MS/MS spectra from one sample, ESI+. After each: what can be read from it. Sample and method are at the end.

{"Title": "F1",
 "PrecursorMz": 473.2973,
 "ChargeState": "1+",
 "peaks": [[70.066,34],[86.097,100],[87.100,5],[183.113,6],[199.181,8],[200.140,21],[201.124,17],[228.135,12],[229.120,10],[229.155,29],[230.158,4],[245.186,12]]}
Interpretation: Assigned ions: 229.155 C11H21N2O3+, 200.140 C9H18N3O2+, 86.097 C5H12N+, 70.066 C4H8N+. Tentative composition C22H41N4O7+. Estimated probability 0.80. tR 2.7 min.

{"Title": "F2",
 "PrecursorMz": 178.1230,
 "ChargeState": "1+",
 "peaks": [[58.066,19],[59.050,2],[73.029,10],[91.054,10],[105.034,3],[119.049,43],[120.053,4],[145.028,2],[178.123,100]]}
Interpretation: Precursor loses C3H9N to 119.049. Fragments: 119.049 C8H7O+, 105.034 C7H5O+, 91.054 C7H7+, 59.050 C3H7O+, 58.066 C3H8N+. [M]+ of C11H16NO; best candidate, uncertain: trimethyl(phenacyl)azanium, C[N+](C)(C)CC(=O)c1ccccc1. Estimated probability 0.55. tR 2.8 min.
Candidates for C11H16NO [M]+, with the chance of each: trimethyl(phenacyl)azanium, C[N+](C)(C)CC(=O)c1ccccc1, p=55%; none of these, p=45%

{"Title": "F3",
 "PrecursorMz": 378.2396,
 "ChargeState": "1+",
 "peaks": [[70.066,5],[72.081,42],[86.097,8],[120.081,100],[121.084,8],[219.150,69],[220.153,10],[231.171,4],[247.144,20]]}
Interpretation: Fragment formulas: 247.144 C14H19N2O2+, 219.150 C13H19N2O+, 72.081 C4H10N+. Tentatively Phe-Leu-Val, CC(C)CC(NC(=O)C(N)Cc1ccccc1)C(=O)NC(C(=O)O)C(C)C or a related isomer (C20H31N3O4, [M+H]+). Estimated probability 0.53. tR 2.7 min.

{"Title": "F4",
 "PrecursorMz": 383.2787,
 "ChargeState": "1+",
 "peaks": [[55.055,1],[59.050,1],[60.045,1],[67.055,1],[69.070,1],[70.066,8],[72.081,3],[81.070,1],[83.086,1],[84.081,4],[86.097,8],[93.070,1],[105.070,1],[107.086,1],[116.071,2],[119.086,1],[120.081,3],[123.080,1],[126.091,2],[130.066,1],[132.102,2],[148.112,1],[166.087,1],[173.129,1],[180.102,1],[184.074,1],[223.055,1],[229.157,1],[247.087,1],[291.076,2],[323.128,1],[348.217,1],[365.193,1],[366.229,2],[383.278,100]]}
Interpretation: By mass alone: 116.071 C5H10NO2+, 107.086 C8H11+, 86.097 C5H12N+, 84.081 C5H10N+, 81.070 C6H9+, 72.081 C4H10N+, 70.066 C4H8N+, 59.050 C3H7O+. Commonly read as 84.081 (lysine or pipecolate immonium), 70.066 (proline immonium), though other structures fit. No confident formula. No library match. tR 3.2 min.

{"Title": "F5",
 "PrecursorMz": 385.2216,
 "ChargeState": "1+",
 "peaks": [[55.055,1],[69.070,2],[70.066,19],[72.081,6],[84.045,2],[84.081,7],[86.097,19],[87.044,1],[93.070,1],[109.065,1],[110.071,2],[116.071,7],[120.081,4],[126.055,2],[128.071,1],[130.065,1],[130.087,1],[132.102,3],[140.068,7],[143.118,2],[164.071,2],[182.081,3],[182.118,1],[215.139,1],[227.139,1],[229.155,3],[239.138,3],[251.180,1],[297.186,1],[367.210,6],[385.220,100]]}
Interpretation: Precursor loses H2O to 367.210. By mass alone: 143.118 C7H15N2O+, 116.071 C5H10NO2+, 86.097 C5H12N+, 84.081 C5H10N+, 84.045 C4H6NO+, 72.081 C4H10N+, 70.066 C4H8N+, 69.070 C5H9+. Commonly read as 86.097 (leucine or isoleucine immonium), 84.081 (lysine or pipecolate immonium), 70.066 (proline immonium), though other structures fit. No confident formula. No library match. tR 2.9 min.

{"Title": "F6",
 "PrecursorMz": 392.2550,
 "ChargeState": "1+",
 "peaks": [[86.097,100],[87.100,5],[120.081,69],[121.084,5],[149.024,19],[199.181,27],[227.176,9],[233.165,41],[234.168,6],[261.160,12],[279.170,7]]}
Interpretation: Fragments: 233.165 C14H21N2O+, 199.181 C11H23N2O+, 149.024 C8H5O3+, 86.097 C5H12N+. Tentatively Leu-Ile-Phe, CCC(C)C(NC(=O)C(N)CC(C)C)C(=O)NC(Cc1ccccc1)C(=O)O or a related isomer (C21H33N3O4, [M+H]+). Likely class: Polypeptides. Estimated probability 0.52. tR 2.9 min.
Candidates for C21H33N3O4 [M+H]+, with the chance of each: Leu-Leu-Phe, CC(C)CC(N)C(=O)NC(CC(C)C)C(=O)NC(Cc1ccccc1)C(=O)O, p=14%; Ile-Leu-Phe, CCC(C)C(N)C(=O)NC(CC(C)C)C(=O)NC(Cc1ccccc1)C(=O)O, p=5%; Ile-Ile-Phe, CCC(C)C(N)C(=O)NC(C(=O)NC(Cc1ccccc1)C(=O)O)C(C)CC, p=4%; Leu-Ile-Phe, CCC(C)C(NC(=O)C(N)CC(C)C)C(=O)NC(Cc1ccccc1)C(=O)O, p=3%; none of these, p=74%

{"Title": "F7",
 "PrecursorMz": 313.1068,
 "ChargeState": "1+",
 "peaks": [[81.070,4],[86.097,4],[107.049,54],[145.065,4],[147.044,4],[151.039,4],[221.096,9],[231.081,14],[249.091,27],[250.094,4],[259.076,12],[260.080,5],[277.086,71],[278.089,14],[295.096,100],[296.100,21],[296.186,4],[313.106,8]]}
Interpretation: Precursor loses H2O to 295.096, 2 H2O to 277.086, 3 H2O to 259.076, CH2O2 + H2O to 249.091. Assigned ions: 295.096 C18H15O4+, 277.086 C18H13O3+, 107.049 C7H7O+. Ion C18H17O5+, likely [M+H]+ of C18H16O5; structure open. Estimated probability 0.83. tR 3.1 min.

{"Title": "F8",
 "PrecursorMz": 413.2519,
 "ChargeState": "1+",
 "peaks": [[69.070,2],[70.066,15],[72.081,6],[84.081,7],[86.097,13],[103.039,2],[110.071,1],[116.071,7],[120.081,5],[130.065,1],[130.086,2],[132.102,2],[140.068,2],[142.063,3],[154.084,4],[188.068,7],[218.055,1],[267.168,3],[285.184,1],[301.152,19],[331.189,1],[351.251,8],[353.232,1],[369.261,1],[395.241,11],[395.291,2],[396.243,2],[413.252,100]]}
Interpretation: Precursor loses H2O to 395.241. By mass alone: 132.102 C6H14NO2+, 116.071 C5H10NO2+, 103.039 C4H7O3+, 86.097 C5H12N+, 84.081 C5H10N+, 72.081 C4H10N+, 70.066 C4H8N+, 69.070 C5H9+. Commonly read as 86.097 (leucine or isoleucine immonium), 84.081 (lysine or pipecolate immonium), 70.066 (proline immonium), though other structures fit. No confident formula. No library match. tR 2.9 min.

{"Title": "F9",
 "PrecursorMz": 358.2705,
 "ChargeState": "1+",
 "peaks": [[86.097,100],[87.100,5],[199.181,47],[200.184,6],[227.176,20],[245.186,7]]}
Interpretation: Fragment formulas: 245.186 C12H25N2O3+, 227.176 C12H23N2O2+, 199.181 C11H23N2O+, 86.097 C5H12N+. Ion C18H36N3O4+, likely [M+H]+ of C18H35N3O4; structure open. Estimated probability 0.99. tR 2.7 min.
Candidates for C18H35N3O4 [M+H]+, with the chance of each: Leu-leu-leu, CC(C)CC(N)C(=O)NC(CC(C)C)C(=O)NC(CC(C)C)C(=O)O, p=15%; Ile-Ile-Ile, CCC(C)C(N)C(=O)NC(C(=O)NC(C(=O)O)C(C)CC)C(C)CC, p=4%; none of these, p=81%

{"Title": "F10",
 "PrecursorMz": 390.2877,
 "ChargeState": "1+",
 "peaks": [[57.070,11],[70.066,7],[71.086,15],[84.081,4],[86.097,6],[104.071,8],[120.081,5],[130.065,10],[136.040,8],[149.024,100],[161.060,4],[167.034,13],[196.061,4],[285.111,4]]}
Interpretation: By mass alone: 130.065 C9H8N+, 104.071 C4H10NO2+, 86.097 C5H12N+, 71.086 C5H11+, 70.066 C4H8N+, 57.070 C4H9+. No confident formula. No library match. tR 3.2 min.

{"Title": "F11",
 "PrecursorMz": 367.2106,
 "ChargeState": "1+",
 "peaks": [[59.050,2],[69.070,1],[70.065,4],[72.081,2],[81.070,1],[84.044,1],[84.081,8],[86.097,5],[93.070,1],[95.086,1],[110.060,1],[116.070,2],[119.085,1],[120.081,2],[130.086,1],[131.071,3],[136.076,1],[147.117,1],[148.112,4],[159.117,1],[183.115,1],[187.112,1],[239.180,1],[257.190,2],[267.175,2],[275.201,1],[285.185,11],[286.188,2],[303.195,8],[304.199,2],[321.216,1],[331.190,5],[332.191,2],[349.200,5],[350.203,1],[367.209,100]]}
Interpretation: Precursor loses H2O to 349.200, 2 H2O to 331.190, CH2O2 + H2O to 303.195. By mass alone: 148.112 C10H14N+, 131.071 C6H11O3+, 116.070 C5H10NO2+, 86.097 C5H12N+, 84.081 C5H10N+, 72.081 C4H10N+, 70.065 C4H8N+, 59.050 C3H7O+. Commonly read as 86.097 (leucine or isoleucine immonium), 84.081 (lysine or pipecolate immonium), 70.065 (proline immonium), though other structures fit. No confident formula. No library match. tR 3.0 min.

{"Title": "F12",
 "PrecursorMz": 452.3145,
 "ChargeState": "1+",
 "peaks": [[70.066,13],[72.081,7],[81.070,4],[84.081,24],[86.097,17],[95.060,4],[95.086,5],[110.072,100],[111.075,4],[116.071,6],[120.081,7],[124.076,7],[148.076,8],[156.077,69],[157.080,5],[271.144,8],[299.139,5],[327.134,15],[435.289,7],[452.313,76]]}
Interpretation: Fragments: 156.077 C6H10N3O2+, 110.072 C5H8N3+, 84.081 C5H10N+. Ion C24H42N3O5+, likely [M+H]+ of C24H41N3O5; structure open. Estimated probability 0.78. tR 3.2 min.
Candidates for C24H41N3O5 [M+H]+, with the chance of each: O=C(O)CCCCCCCCCCCCCCCCC(=O)NC(Cc1cnc[nH]1)C(=O)O (in silico), p=7%; O=C(CCCCCCCC1OC1CCCCCCCCO)NC(Cc1cnc[nH]1)C(=O)O (in silico), p=5%; none of these, p=88%

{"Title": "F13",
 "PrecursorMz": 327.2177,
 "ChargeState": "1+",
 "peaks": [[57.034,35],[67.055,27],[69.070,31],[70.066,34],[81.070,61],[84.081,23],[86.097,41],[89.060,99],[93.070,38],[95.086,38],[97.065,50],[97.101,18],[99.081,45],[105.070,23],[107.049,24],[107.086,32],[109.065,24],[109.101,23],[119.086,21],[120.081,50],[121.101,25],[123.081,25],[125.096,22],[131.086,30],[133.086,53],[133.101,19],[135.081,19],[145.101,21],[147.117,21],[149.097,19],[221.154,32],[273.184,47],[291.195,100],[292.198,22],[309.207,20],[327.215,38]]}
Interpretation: Precursor loses H2O to 309.207. By mass alone: 107.086 C8H11+, 95.086 C7H11+, 93.070 C7H9+, 89.060 C4H9O2+, 86.097 C5H12N+, 81.070 C6H9+, 70.066 C4H8N+, 57.034 C3H5O+. Commonly read as 89.060 (polyethylene glycol unit), 86.097 (leucine or isoleucine immonium), 70.066 (proline immonium), though other structures fit. No confident formula. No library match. tR 3.0 min.

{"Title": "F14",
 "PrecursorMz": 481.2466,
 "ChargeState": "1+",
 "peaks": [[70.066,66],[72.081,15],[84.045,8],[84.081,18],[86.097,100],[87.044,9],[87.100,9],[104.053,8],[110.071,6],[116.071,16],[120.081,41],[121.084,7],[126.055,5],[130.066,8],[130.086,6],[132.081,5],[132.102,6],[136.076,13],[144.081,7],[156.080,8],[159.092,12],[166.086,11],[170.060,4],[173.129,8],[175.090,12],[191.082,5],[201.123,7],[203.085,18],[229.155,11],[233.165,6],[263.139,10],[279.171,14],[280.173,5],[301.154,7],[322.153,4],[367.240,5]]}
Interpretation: By mass alone: 159.092 C10H11N2+, 156.080 C11H10N+, 116.071 C5H10NO2+, 87.044 C4H7O2+, 86.097 C5H12N+, 84.081 C5H10N+, 72.081 C4H10N+, 70.066 C4H8N+. Commonly read as 86.097 (leucine or isoleucine immonium), 84.081 (lysine or pipecolate immonium), 70.066 (proline immonium), though other structures fit. No confident formula. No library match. tR 2.9 min.

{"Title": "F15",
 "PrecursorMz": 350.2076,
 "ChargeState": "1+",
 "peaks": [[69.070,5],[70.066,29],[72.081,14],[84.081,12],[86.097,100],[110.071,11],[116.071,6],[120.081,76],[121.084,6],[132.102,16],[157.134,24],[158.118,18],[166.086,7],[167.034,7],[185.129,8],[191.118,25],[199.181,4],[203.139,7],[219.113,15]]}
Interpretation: Tentatively Ala-Phe-Ile, CCC(C)C(NC(=O)C(Cc1ccccc1)NC(=O)C(C)N)C(=O)O or a related isomer (C18H27N3O4, [M+H]+). Estimated probability 0.51. tR 2.6 min.
Candidates for C18H27N3O4 [M+H]+, with the chance of each: Ala-Phe-Leu, CC(C)CC(NC(=O)C(Cc1ccccc1)NC(=O)C(C)N)C(=O)O, p=16%; Ala-Phe-Ile, CCC(C)C(NC(=O)C(Cc1ccccc1)NC(=O)C(C)N)C(=O)O, p=12%; none of these, p=72%

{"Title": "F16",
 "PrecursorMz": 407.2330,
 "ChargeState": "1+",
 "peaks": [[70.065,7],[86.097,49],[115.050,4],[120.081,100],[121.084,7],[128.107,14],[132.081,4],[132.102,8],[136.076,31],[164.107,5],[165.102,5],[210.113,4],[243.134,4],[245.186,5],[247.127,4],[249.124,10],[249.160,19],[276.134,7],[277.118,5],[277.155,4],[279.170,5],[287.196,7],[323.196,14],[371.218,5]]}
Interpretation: By mass alone: 86.097 C5H12N+, 70.065 C4H8N+. Commonly read as 86.097 (leucine or isoleucine immonium), though other structures fit. No confident formula. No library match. tR 2.6 min.

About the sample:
Organism or sample type: Mus musculus
MS platform: QExactive
Study design: Male DBA/2J mice were treated chronically with paroxetine, an SSRI antidepressant, or vehicle for two weeks. Fecal pellets were collected after 1 and 2 weeks to test how the drug changes the fecal metabolome, especially bile acids.
Strain: DBA/2J
Time: 1 week
Material: feces
Title: Mouse Paroxetine administration
